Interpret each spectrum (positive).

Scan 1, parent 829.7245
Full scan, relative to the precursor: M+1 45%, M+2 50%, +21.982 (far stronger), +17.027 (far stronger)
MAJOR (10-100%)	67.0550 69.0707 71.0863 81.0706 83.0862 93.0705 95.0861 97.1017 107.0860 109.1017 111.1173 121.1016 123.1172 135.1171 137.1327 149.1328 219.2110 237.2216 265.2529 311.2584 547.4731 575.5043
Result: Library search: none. Formula: undetermined. By mass alone: 111.1173 C8H15+, 109.1017 C8H13+, 107.0860 C8H11+, 97.1017 C7H13+, 95.0861 C7H11+, 93.0705 C7H9+, 83.0862 C6H11+, 81.0706 C6H9+, 71.0863 C5H11+, 69.0707 C5H9+, 67.0550 C5H7+. Elutes at 19.3 min. CE 27.5.

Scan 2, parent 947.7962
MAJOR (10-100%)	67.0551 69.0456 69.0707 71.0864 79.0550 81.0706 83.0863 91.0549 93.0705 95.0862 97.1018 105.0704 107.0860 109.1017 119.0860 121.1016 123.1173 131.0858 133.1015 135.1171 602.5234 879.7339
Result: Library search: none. Formula: undetermined. By mass alone: 133.1015 C10H13+, 131.0858 C10H11+, 119.0860 C9H11+, 109.1017 C8H13+, 107.0860 C8H11+, 105.0704 C8H9+, 97.1018 C7H13+, 95.0862 C7H11+, 93.0705 C7H9+, 91.0549 C7H7+, 83.0863 C6H11+, 81.0706 C6H9+, 79.0550 C6H7+, 71.0864 C5H11+, 69.0707 C5H9+, 69.0456 C3H5N2+, 67.0551 C5H7+. Elutes at 19.3 min. CE 27.5.

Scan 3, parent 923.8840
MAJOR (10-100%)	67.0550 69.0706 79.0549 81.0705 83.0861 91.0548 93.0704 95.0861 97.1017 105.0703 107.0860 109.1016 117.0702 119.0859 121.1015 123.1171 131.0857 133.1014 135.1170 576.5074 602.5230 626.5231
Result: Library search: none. Formula: undetermined. By mass alone: 133.1014 C10H13+, 131.0857 C10H11+, 119.0859 C9H11+, 117.0702 C9H9+, 109.1016 C8H13+, 107.0860 C8H11+, 105.0703 C8H9+, 97.1017 C7H13+, 95.0861 C7H11+, 93.0704 C7H9+, 91.0548 C7H7+, 83.0861 C6H11+, 81.0705 C6H9+, 79.0549 C6H7+, 69.0706 C5H9+, 67.0550 C5H7+. The spectrum may be mixed. Elutes at 19.3 min. CE 27.5.

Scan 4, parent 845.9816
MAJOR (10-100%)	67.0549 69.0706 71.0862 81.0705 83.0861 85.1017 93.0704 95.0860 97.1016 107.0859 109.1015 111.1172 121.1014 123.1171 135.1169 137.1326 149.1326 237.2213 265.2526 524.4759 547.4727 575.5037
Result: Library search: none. Formula: undetermined. By mass alone: 111.1172 C8H15+, 109.1015 C8H13+, 107.0859 C8H11+, 97.1016 C7H13+, 95.0860 C7H11+, 93.0704 C7H9+, 85.1017 C6H13+, 83.0861 C6H11+, 81.0705 C6H9+, 71.0862 C5H11+, 69.0706 C5H9+, 67.0549 C5H7+. The spectrum may be mixed. Elutes at 19.3 min. CE 27.5.

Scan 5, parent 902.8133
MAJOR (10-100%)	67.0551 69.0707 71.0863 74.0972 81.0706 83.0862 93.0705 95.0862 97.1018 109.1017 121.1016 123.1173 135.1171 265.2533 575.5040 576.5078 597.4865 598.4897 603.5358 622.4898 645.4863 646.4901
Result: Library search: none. Formula: undetermined. By mass alone: 109.1017 C8H13+, 97.1018 C7H13+, 95.0862 C7H11+, 93.0705 C7H9+, 83.0862 C6H11+, 81.0706 C6H9+, 74.0972 C4H12N+, 71.0863 C5H11+, 69.0707 C5H9+, 67.0551 C5H7+. The spectrum may be mixed. Elutes at 19.4 min. CE 27.5.

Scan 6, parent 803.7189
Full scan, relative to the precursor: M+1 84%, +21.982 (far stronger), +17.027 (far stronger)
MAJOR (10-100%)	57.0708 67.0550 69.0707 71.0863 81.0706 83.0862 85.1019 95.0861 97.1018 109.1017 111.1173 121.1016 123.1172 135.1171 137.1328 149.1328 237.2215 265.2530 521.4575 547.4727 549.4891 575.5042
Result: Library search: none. Formula: undetermined. By mass alone: 111.1173 C8H15+, 109.1017 C8H13+, 97.1018 C7H13+, 95.0861 C7H11+, 85.1019 C6H13+, 83.0862 C6H11+, 81.0706 C6H9+, 71.0863 C5H11+, 69.0707 C5H9+, 67.0550 C5H7+. Elutes at 19.4 min. CE 27.5.

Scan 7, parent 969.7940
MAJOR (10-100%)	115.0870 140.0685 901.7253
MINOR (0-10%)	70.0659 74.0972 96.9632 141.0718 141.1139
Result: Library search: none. Formula: undetermined. By mass alone: 115.0870 C5H11N2O+, 74.0972 C4H12N+, 70.0659 C4H8N+. Elutes at 19.4 min. CE 27.5.

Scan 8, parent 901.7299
MAJOR (10-100%)	67.0550 [C5H7+] 69.0706 [C5H9+] 81.0705 [C6H9+] 82.0739 83.0862 [C6H11+] 93.0704 [C7H9+] 95.0861 [C7H11+] 96.0894 97.1017 [C7H13+] 107.0860 [C8H11+] 109.1016 [C8H13+] 110.1050 121.1015 123.1172 135.1170 264.2406 600.5074 601.5118 602.5195 603.5265 604.5295 901.7258 [precursor]
Result: Tentative composition C57H98NaO6+. The spectrum may be mixed. Elutes at 19.4 min. CE 27.5.

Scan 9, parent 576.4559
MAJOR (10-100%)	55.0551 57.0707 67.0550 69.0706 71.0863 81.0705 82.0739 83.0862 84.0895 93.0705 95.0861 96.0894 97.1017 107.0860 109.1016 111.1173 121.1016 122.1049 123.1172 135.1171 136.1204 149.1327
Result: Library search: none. Formula: undetermined. By mass alone: 111.1173 C8H15+, 109.1016 C8H13+, 107.0860 C8H11+, 97.1017 C7H13+, 95.0861 C7H11+, 93.0705 C7H9+, 83.0862 C6H11+, 81.0705 C6H9+, 71.0863 C5H11+, 69.0706 C5H9+, 67.0550 C5H7+. The spectrum may be mixed. Elutes at 19.5 min. CE 27.5.

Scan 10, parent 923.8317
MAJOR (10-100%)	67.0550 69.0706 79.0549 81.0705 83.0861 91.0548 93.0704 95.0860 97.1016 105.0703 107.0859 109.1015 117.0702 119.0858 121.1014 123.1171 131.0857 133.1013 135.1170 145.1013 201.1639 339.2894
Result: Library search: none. Formula: undetermined. By mass alone: 133.1013 C10H13+, 131.0857 C10H11+, 119.0858 C9H11+, 117.0702 C9H9+, 109.1015 C8H13+, 107.0859 C8H11+, 105.0703 C8H9+, 97.1016 C7H13+, 95.0860 C7H11+, 93.0704 C7H9+, 91.0548 C7H7+, 83.0861 C6H11+, 81.0705 C6H9+, 79.0549 C6H7+, 69.0706 C5H9+, 67.0550 C5H7+. The spectrum may be mixed. Elutes at 19.5 min. CE 27.5.

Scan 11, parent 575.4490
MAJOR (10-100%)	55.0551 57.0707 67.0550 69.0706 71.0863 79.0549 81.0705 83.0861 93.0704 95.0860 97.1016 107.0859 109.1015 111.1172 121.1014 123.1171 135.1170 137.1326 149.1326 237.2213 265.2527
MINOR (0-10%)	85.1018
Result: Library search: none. Formula: undetermined. By mass alone: 111.1172 C8H15+, 109.1015 C8H13+, 107.0859 C8H11+, 97.1016 C7H13+, 95.0860 C7H11+, 93.0704 C7H9+, 85.1018 C6H13+, 83.0861 C6H11+, 81.0705 C6H9+, 79.0549 C6H7+, 71.0863 C5H11+, 69.0706 C5H9+, 67.0550 C5H7+, 57.0707 C4H9+, 55.0551 C4H7+. The spectrum may be mixed. Elutes at 19.5 min. CE 27.5.

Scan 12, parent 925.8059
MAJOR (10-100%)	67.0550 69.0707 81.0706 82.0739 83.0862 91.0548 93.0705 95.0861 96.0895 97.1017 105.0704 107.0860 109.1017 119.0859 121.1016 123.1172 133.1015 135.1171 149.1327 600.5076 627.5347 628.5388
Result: Tentative composition C59H106NO6+. Elutes at 19.5 min. CE 27.5.

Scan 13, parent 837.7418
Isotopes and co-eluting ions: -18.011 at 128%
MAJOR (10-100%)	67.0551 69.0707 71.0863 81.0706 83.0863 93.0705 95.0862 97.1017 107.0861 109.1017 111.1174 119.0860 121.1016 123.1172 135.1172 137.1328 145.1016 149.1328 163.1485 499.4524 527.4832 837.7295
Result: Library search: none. Formula: undetermined. By mass alone: 163.1485 C12H19+, 145.1016 C11H13+, 119.0860 C9H11+, 111.1174 C8H15+, 109.1017 C8H13+, 107.0861 C8H11+, 97.1017 C7H13+, 95.0862 C7H11+, 93.0705 C7H9+, 83.0863 C6H11+, 81.0706 C6H9+, 71.0863 C5H11+, 69.0707 C5H9+, 67.0551 C5H7+. Elutes at 19.5 min. CE 27.5.

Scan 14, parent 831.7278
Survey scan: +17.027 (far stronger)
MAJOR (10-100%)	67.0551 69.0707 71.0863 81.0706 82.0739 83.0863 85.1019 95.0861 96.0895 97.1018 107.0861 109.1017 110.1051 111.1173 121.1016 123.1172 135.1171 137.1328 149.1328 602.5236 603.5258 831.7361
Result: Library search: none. Formula: undetermined. By mass alone: 111.1173 C8H15+, 109.1017 C8H13+, 107.0861 C8H11+, 97.1018 C7H13+, 95.0861 C7H11+, 85.1019 C6H13+, 83.0863 C6H11+, 81.0706 C6H9+, 71.0863 C5H11+, 69.0707 C5H9+, 67.0551 C5H7+. Elutes at 19.5 min. CE 27.5.

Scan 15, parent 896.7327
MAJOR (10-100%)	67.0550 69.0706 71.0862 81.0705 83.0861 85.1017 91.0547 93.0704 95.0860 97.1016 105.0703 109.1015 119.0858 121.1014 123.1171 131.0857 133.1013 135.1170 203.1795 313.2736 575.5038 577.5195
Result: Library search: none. Formula: undetermined. By mass alone: 133.1013 C10H13+, 131.0857 C10H11+, 119.0858 C9H11+, 109.1015 C8H13+, 105.0703 C8H9+, 97.1016 C7H13+, 95.0860 C7H11+, 93.0704 C7H9+, 91.0547 C7H7+, 85.1017 C6H13+, 83.0861 C6H11+, 81.0705 C6H9+, 71.0862 C5H11+, 69.0706 C5H9+, 67.0550 C5H7+. The spectrum may be mixed. Elutes at 19.5 min. CE 27.5.

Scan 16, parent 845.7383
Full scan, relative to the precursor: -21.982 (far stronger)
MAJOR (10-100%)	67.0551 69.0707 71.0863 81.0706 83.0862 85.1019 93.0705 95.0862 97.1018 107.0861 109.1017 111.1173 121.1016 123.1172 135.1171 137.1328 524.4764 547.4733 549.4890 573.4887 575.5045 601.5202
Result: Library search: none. Formula: undetermined. By mass alone: 111.1173 C8H15+, 109.1017 C8H13+, 107.0861 C8H11+, 97.1018 C7H13+, 95.0862 C7H11+, 93.0705 C7H9+, 85.1019 C6H13+, 83.0862 C6H11+, 81.0706 C6H9+, 71.0863 C5H11+, 69.0707 C5H9+, 67.0551 C5H7+. Elutes at 19.5 min. CE 27.5.

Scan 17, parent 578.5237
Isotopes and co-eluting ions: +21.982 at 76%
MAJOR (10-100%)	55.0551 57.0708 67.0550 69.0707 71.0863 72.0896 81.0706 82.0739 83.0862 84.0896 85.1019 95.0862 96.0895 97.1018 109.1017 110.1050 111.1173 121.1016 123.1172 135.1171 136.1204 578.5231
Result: Tentative composition C37H69O4+. Elutes at 19.6 min. CE 27.5.

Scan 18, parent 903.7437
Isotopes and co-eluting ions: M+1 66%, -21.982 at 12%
MAJOR (10-100%)	81.0706 [C6H9+] 95.0861 [C7H11+] 599.5043 601.5198 621.4862 [C39H66NaO4+] 623.5018 [C39H68NaO4+] 903.7427 [precursor]
MINOR (0-10%)	67.0550 [C5H7+] 69.0706 [C5H9+] 83.0862 [C6H11+] 93.0705 [C7H9+] 97.1017 [C7H13+] 107.0860 [C8H11+] 109.1017 [C8H13+] 121.1016 123.1172 135.1171 149.1327 263.2374 [C18H31O+] 265.2535 [C18H33O+] 603.5237 604.5300
Result: Likely formula C57H100O6 ([M+Na]+, ion C57H100NaO6+). Class: Glycerolipids. Confidence 0.89. Elutes at 19.6 min. CE 27.5.

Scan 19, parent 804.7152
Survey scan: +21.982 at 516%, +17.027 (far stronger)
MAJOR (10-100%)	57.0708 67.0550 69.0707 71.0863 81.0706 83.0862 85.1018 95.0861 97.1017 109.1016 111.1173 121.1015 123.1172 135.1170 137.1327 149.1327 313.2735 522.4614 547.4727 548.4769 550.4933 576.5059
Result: Tentative composition C51H95O6+. Elutes at 19.6 min. CE 27.5.

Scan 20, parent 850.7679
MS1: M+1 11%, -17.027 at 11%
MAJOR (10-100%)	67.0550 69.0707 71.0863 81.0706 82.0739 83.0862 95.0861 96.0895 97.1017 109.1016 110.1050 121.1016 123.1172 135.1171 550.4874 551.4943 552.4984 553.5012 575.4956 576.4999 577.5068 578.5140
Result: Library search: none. Formula: undetermined. By mass alone: 109.1016 C8H13+, 97.1017 C7H13+, 95.0861 C7H11+, 83.0862 C6H11+, 81.0706 C6H9+, 71.0863 C5H11+, 69.0707 C5H9+, 67.0550 C5H7+. Elutes at 19.7 min. CE 27.5.

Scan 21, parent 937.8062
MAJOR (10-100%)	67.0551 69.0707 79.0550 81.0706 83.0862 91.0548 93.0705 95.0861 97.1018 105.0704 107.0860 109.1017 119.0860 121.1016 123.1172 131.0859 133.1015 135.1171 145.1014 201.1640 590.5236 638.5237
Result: Tentative composition C60H106NO6+. Elutes at 19.7 min. CE 27.5.

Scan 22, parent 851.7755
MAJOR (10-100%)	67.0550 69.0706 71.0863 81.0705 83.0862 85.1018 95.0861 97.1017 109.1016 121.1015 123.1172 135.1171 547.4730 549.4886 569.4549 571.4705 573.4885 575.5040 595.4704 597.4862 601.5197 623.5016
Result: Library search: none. Formula: undetermined. By mass alone: 109.1016 C8H13+, 97.1017 C7H13+, 95.0861 C7H11+, 85.1018 C6H13+, 83.0862 C6H11+, 81.0705 C6H9+, 71.0863 C5H11+, 69.0706 C5H9+, 67.0550 C5H7+. The spectrum may be mixed. Elutes at 19.7 min. CE 27.5.

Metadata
Species: Homo sapiens
MS platform: Thermo Q Exactive Orbitrap
Preparation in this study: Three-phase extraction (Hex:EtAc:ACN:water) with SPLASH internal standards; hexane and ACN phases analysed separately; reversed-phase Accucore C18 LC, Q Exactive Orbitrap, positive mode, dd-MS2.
Material: adipose tissue
Clinical group: healthy
Extract: hexane phase (neutral lipids)
Sample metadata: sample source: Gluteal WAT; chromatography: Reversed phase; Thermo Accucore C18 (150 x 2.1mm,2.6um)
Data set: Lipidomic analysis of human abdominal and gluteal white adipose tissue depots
